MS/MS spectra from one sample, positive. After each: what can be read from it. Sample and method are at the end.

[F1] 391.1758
137.059 100 C8H9O2+
179.070 48 C10H11O3+
153.055 33 C8H9O3+
147.044 21 C9H7O2+
138.062 8
180.075 5
119.048 4
154.057 3
145.064 2
148.048 2
122.035 2
133.066 2
151.075 2
138.032 2
Interpretation: Tentatively COc1cc(CCC(=O)CC(O)CCc2cc(O)c(O)c(OC)c2)ccc1O (C21H26O7, [M+H]+). Likely class: Diarylheptanoids. It comes off at 266 s.
Possible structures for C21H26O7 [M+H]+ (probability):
COc1cc(CCC(=O)CC(O)CCc2cc(O)c(O)c(OC)c2)ccc1O, p=62%
COc1cc(CCC(=O)CC(O)CCc2ccc(O)c(OCO)c2)ccc1O, p=4%
something else, p=34%

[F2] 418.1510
177.055 100 C10H9O3+
205.050 82 C11H9O4+
216.123 78 C10H18NO4+
250.108 73 C13H16NO4+
139.039 55 C7H7O3+
327.085 29 C18H15O6+
202.107 29 C9H16NO4+
123.116 27 C9H15+
159.066 19
206.053 17
416.226 17
400.137 16 C21H22NO7+
217.046 15
189.056 15
Interpretation: Likely CCN1C(=O)CCC1c1c(O)cc(O)c2c1OC(c1cc(O)c(O)c(O)c1)C(O)C2 or a close isomer (C21H23NO8, [M+H]+). Likely class: Flavonoids. It comes off at 206 s.
Possible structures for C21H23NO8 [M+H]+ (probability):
CCN1C(=O)CCC1c1c(O)cc(O)c2c1OC(c1cc(O)c(O)c(O)c1)C(O)C2, p=30%
something else, p=70%

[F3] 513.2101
513.209 100 C26H34NaO9+ (precursor)
167.070 37 C9H11O3+
393.167 31
453.189 30
137.059 25 C8H9O2+
193.085 22 C11H13O3+
189.052 10 C9H10NaO3+
454.193 9
163.076 8 C10H11O2+
394.171 7
168.072 5
317.136 5 C16H22NaO5+
207.100 5 C12H15O3+
194.089 4
Interpretation: Tentatively COc1cc(CCC(CC(CCc2cc(OC)c(O)c(OC)c2)OC(C)=O)OC(C)=O)ccc1O (C26H34O9, [M+Na]+). Likely class: Diarylheptanoids. It comes off at 355 s.
Possible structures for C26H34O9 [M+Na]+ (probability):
COc1cc(CCC(CC(CCc2cc(OC)c(O)c(OC)c2)OC(C)=O)OC(C)=O)ccc1O, p=65%
something else, p=35%

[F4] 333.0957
149.060 100 C9H9O2+
105.033 29 C7H5O+
165.053 14
150.061 12
106.037 5
149.020 4
Interpretation: Likely formula C17H16O7 ([M+H]+, ion C17H17O7+). It comes off at 56 s.

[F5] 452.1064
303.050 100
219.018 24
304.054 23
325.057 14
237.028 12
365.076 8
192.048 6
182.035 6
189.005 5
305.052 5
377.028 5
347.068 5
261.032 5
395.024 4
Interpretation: No confident match or formula. It comes off at 221 s.

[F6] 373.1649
123.044 100 C7H7O2+
149.059 53 C9H9O2+
179.069 18 C10H11O3+
163.075 16 C10H11O2+
131.049 14 C9H7O+
137.060 12 C8H9O2+
203.105 11 C13H15O2+
124.048 9
177.054 6 C10H9O3+
145.027 6 C9H5O2+
103.055 5 C8H7+
150.065 5
145.067 5
161.061 5
Interpretation: Likely formula C21H24O6 ([M+H]+, ion C21H25O6+). It comes off at 308 s.

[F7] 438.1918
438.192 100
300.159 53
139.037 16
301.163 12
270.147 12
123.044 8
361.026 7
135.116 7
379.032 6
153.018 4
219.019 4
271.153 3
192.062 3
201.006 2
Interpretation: Small ions: 135.116 C10H15+, 123.044 C7H7O2+. It comes off at 234 s.

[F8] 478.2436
137.059 100 C8H9O2+
163.075 45 C10H11O2+
217.122 19 C14H17O2+
341.176 10 C24H23NO+•
177.089 10
138.062 10
131.049 8 C9H7O+
164.080 7
185.095 5 C13H13O+
191.108 4
176.080 4
151.076 3
363.160 3
175.074 3
Interpretation: Tentatively Diacetoxy-1,7-bis-(4-hydroxy-3-methoxy-phenyl)heptane, COc1cc(CCC(CC(CCc2ccc(O)c(OC)c2)OC(C)=O)OC(C)=O)ccc1O (C25H32O8, [M+NH4]+). Likely class: Diarylheptanoids. It comes off at 361 s.
Possible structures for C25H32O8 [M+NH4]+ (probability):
Diacetoxy-1,7-bis-(4-hydroxy-3-methoxy-phenyl)heptane, COc1cc(CCC(CC(CCc2ccc(O)c(OC)c2)OC(C)=O)OC(C)=O)ccc1O, p=60%
something else, p=40%

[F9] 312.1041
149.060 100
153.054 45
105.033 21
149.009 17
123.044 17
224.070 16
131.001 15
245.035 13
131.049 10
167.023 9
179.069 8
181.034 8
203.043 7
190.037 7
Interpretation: Small ions: 153.054 C8H9O3+, 123.044 C7H7O2+. It comes off at 307 s.

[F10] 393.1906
137.059 100 C8H9O2+
153.054 96 C8H9O3+
179.070 45 C10H11O3+
163.075 23 C10H11O2+
147.044 16 C9H7O2+
193.086 15 C11H13O3+
154.058 9
131.048 9 C9H7O+
138.062 9
180.072 8
217.121 7 C14H17O2+
175.074 5 C11H11O2+
177.090 5 C11H13O2+
161.058 4
Interpretation: Tentatively COc1cc(CCC(O)CC(O)CCc2cc(O)c(O)c(OC)c2)ccc1O (C21H28O7, [M+H]+). Likely class: Diarylheptanoids. It comes off at 256 s.
Possible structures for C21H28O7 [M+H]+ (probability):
COc1cc(CCC(O)CC(O)CCc2cc(O)c(O)c(OC)c2)ccc1O, p=56%
COc1ccc(CCC(O)CC(O)CCc2cc(O)c(O)c(OC)c2)cc1O, p=6%
something else, p=38%

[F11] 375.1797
153.056 100
137.059 83 C8H9O2+
179.070 50 C10H11O3+
147.044 18 C9H7O2+
163.078 12
138.065 11
193.086 11 C11H13O3+
180.072 8
131.050 8 C9H7O+
154.056 8
149.063 7
149.012 5
233.119 5
119.047 5
Interpretation: Ion formula C21H27O6+; adduct and structure open. Another ion of the same compound would help confirm this. It comes off at 256 s.

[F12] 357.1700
137.059 100 C8H9O2+ (piece *Cc1ccc(O)c(OC)c1)
177.091 56 C11H13O2+
145.065 48 C10H9O+
131.049 17 C9H7O+
163.074 15 C10H11O2+
162.067 11 C10H10O2+•
117.069 10 C9H9+
138.063 10
178.094 6
146.069 5
103.055 4
122.036 3
132.051 2
115.054 2
Interpretation: [M+H-H2O]+ of C21H26O6, probably Hexahydrocurcumin, COc1cc(CCC(=O)CC(O)CCc2ccc(O)c(OC)c2)ccc1O. Likely class: Diarylheptanoids. It comes off at 290 s.
Possible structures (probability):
Hexahydrocurcumin, COc1cc(CCC(=O)CC(O)CCc2ccc(O)c(OC)c2)ccc1O as [M+H-H2O]+, p=72%
Gingerenone A, COc1cc(CCC=CC(=O)CCc2ccc(O)c(OC)c2)ccc1O as [M+H]+, p=4%
something else, p=24%

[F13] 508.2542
193.086 100 C11H13O3+
167.069 81 C9H11O3+
137.059 70 C8H9O2+
163.076 35 C10H11O2+
217.122 24 C14H17O2+
371.186 17 C22H27O5+
207.102 16 C12H15O3+
161.060 10 C10H9O2+
393.166 9
194.089 9
221.118 8 C13H17O3+
453.186 7
177.091 7 C11H13O2+
168.073 7
Interpretation: Tentatively COc1cc(CCC(CC(CCc2cc(OC)c(O)c(OC)c2)OC(C)=O)OC(C)=O)ccc1O (C26H34O9, [M+NH4]+). Likely class: Diarylheptanoids. It comes off at 356 s.
Possible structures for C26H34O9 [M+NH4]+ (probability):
COc1cc(CCC(CC(CCc2cc(OC)c(O)c(OC)c2)OC(C)=O)OC(C)=O)ccc1O, p=55%
something else, p=45%

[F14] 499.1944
499.194 100 C25H32NaO9+ (precursor)
439.172 22 C23H28NaO7+
137.059 21 C8H9O2+
379.152 17
179.070 16 C10H11O3+
153.055 15 C8H9O3+
440.175 8
380.157 6
163.075 5 C10H11O2+
357.169 4 C21H25O5+
193.088 4
217.122 3 C14H17O2+
180.074 2
175.034 2
Interpretation: Tentatively COc1cc(CCC(CC(CCc2cc(O)c(O)c(OC)c2)OC(C)=O)OC(C)=O)ccc1O (C25H32O9, [M+Na]+). Likely class: Diarylheptanoids. It comes off at 331 s.
Possible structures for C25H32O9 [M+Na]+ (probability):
COc1cc(CCC(CC(CCc2cc(O)c(O)c(OC)c2)OC(C)=O)OC(C)=O)ccc1O, p=56%
something else, p=44%

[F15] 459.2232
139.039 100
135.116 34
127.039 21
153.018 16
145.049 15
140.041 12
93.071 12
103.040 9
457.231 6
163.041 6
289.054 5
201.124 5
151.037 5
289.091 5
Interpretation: Precursor loses C12H20O10 to 135.116. Small ions: 139.039 C7H7O3+, 135.116 C10H15+, 127.039 C6H7O3+. It comes off at 235 s.

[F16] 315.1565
149.060 100 C9H9O2+
105.033 36 C7H5O+
149.012 13
150.065 9
151.074 8 C9H11O2+
175.027 5
131.001 5
137.060 5 C8H9O2+
145.039 4
315.159 4 C17H24NaO4+ (precursor)
167.024 4
202.107 4
195.017 3
Interpretation: Ion formula probably C17H24NaO4+. It comes off at 363 s.
Possible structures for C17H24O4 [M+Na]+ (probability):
2-octanoyloxyethyl benzoate, CCCCCCCC(=O)OCCOC(=O)c1ccccc1, p=36%
2-(2-ethylhexanoyloxy)ethyl benzoate, CCCCC(CC)C(=O)OCCOC(=O)c1ccccc1, p=5%
something else, p=59%

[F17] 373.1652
193.086 100 C11H13O3+
137.059 37 C8H9O2+
161.059 29 C10H9O2+
179.070 19 C10H11O3+
153.055 12 C8H9O3+
147.045 10
194.089 9
143.049 9 C10H7O+
133.063 7
163.073 6
177.089 5
145.064 5 C10H9O+
115.054 5 C9H7+
131.049 4
Interpretation: Tentatively COc1cc(CCC(=O)CC(O)CCc2cc(O)c(O)c(OC)c2)ccc1O (C21H26O7, [M+H-H2O]+). Likely class: Diarylheptanoids. It comes off at 265 s.
Possible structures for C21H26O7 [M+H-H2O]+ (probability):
COc1cc(CCC(=O)CC(O)CCc2cc(O)c(O)c(OC)c2)ccc1O, p=52%
something else, p=48%

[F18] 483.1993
483.199 100 C25H32NaO8+ (precursor)
137.060 69 C8H9O2+
163.074 25 C10H11O2+
423.176 18 C23H28NaO6+
363.157 13
217.123 10 C14H17O2+
177.088 7 C9H14NaO2+
138.062 6
159.041 5 C8H8NaO2+
164.082 5
341.178 4
131.046 4 C7H8NaO+
424.185 4
151.075 3 C9H11O2+
Interpretation: Tentatively Diacetoxy-1,7-bis-(4-hydroxy-3-methoxy-phenyl)heptane, COc1cc(CCC(CC(CCc2ccc(O)c(OC)c2)OC(C)=O)OC(C)=O)ccc1O (C25H32O8, [M+Na]+). Likely class: Diarylheptanoids. It comes off at 360 s.
Possible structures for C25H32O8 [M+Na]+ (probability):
Diacetoxy-1,7-bis-(4-hydroxy-3-methoxy-phenyl)heptane, COc1cc(CCC(CC(CCc2ccc(O)c(OC)c2)OC(C)=O)OC(C)=O)ccc1O, p=68%
something else, p=32%

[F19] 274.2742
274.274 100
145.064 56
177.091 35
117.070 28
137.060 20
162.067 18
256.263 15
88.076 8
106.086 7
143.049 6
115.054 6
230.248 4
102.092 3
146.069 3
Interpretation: Ion formula C16H36NO2+; adduct and structure open. It comes off at 347 s.

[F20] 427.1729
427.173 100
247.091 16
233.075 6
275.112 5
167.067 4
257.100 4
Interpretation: Not annotated. It comes off at 286 s.

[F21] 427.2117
275.164 100 C17H23O3+
303.083 27
151.041 22
123.044 19 C7H7O2+
276.168 14
165.058 11
427.210 10 C25H31O6+ (precursor)
219.104 9
257.151 8
181.051 6
207.067 6
137.134 5
201.095 5
275.110 5
Interpretation: Likely formula C25H30O6 ([M+H]+, ion C25H31O6+). It comes off at 384 s.

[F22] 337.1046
147.043 100 C9H7O2+
337.102 32 C18H18NaO5+ (precursor)
139.039 17 C7H7O3+
119.047 15 C6H8NaO+
131.003 5
161.012 4
149.012 4
Interpretation: [M+Na]+ of C18H18O5, probably Diethylene glycol dibenzoate, O=C(OCCOCCOC(=O)c1ccccc1)c1ccccc1. Another ion of the same compound would help confirm this. It comes off at 80 s.

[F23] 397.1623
397.162 100 C21H26NaO6+ (precursor)
137.060 46 C8H9O2+ (piece *Cc1ccc(O)c(OC)c1)
269.069 15
251.056 12
138.061 11
203.067 10 C10H12NaO3+
187.051 7
395.144 7
207.067 6
Interpretation: [M+Na]+ of C21H26O6, probably Hexahydrocurcumin, COc1cc(CCC(=O)CC(O)CCc2ccc(O)c(OC)c2)ccc1O. Likely class: Diarylheptanoids. It comes off at 290 s.
Possible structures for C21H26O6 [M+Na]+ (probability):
Hexahydrocurcumin, COc1cc(CCC(=O)CC(O)CCc2ccc(O)c(OC)c2)ccc1O, p=90%
something else, p=10%

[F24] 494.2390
179.070 100 C10H11O3+
137.059 92 C8H9O2+
153.054 85 C8H9O3+
163.075 42 C10H11O2+
357.169 26 C21H25O5+
193.086 24 C11H13O3+
217.122 19 C14H17O2+
180.072 11
147.043 10 C9H7O2+
233.117 9 C14H17O3+
379.151 8
138.062 7
154.057 7
177.090 6 C11H13O2+
Interpretation: [M+NH4]+ of C25H32O9; a weak lead is COc1cc(CCC(CC(CCc2cc(O)c(O)c(OC)c2)OC(C)=O)OC(C)=O)ccc1O or something close to it. Likely class: Diarylheptanoids. It comes off at 334 s.
Possible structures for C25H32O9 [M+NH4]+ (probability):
COc1cc(CCC(CC(CCc2cc(O)c(O)c(OC)c2)OC(C)=O)OC(C)=O)ccc1O, p=39%
something else, p=61%

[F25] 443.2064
139.038 100 C7H7O3+
275.164 99 C17H23O3+
319.080 87 C16H15O7+
151.038 66 C8H7O3+
163.039 64 C9H7O3+
181.047 20
276.168 15
223.063 15
195.066 15
135.043 14
219.100 13
165.053 13 C9H9O3+
301.071 13 C16H13O6+
153.053 12
Interpretation: Likely formula C25H30O7 ([M+H]+, ion C25H31O7+). It comes off at 321 s.

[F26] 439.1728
439.171 100 C23H28NaO7+ (precursor)
379.152 38 C21H24NaO5+
137.058 15
380.145 8
138.066 5
179.068 5 C8H12NaO3+
Interpretation: Ion formula probably C23H28NaO7+. It comes off at 334 s.
Possible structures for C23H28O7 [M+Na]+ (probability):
COC(=O)C1CC(OC(C)=O)C=C2C1(C)CCC1C(=O)OC(c3ccoc3)CC21C, p=12%
something else, p=88%

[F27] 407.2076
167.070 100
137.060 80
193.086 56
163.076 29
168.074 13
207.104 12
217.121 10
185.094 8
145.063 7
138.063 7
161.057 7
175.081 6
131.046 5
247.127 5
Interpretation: Small ions: 167.070 C9H11O3+, 137.060 C8H9O2+. It comes off at 275 s.

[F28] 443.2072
275.163 100 C17H23O3+
139.038 19 C7H7O3+
276.167 19
319.080 16 C16H15O7+
151.038 14 C8H7O3+
163.040 11
181.048 9 C9H9O4+
219.103 7
165.054 6 C9H9O3+
177.051 6
137.131 5 C10H17+
443.207 5 C25H31O7+ (precursor)
205.087 4
195.068 4
Interpretation: Likely formula C25H30O7 ([M+H]+, ion C25H31O7+). It comes off at 365 s.

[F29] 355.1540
137.059 100 C8H9O2+
177.090 13 C11H13O2+
179.071 11
163.077 7
138.063 6
131.000 4
145.061 4
167.019 3
153.054 3
Interpretation: Tentatively Tetrahydrocurcumin, COc1cc(CCC(=O)CC(=O)CCc2ccc(O)c(OC)c2)ccc1O (C21H24O6, [M+H-H2O]+). It comes off at 310 s.
Possible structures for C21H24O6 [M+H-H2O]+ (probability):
Tetrahydrocurcumin, COc1cc(CCC(=O)CC(=O)CCc2ccc(O)c(OC)c2)ccc1O, p=63%
1,7-bis(3-hydroxy-4-methoxyphenyl)heptane-3,5-dione, COc1ccc(CCC(=O)CC(=O)CCc2ccc(OC)c(O)c2)cc1O, p=11%
COc1ccc(CCC(=O)CC(=O)CCc2ccc(O)c(OC)c2)cc1O, p=11%
COc1cc(CCC(=O)CC(=O)CCc2ccc(O)c(CO)c2)ccc1O, p=4%
something else, p=11%

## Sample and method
Source given for the study: food fermentation metagenome
Instrument: maXis
Preparation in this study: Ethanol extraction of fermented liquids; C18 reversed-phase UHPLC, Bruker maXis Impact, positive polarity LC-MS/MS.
Study design: Untargeted LC-MS/MS metabolomics of commercial and homemade fermented beverages and related liquid foods (beer, wine, kombucha, spirits, kefir and others) from the Global FoodOmics project. Samples differ by product type and there is no experimental intervention.
Setting: beverage
Material: beverage_nondairy_fermented_tea_flavored
Method: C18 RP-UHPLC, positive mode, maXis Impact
Extract: ethanol
Food ontology: kombucha
Dataset: GFOP - Food - Plate3 fermentedLQ
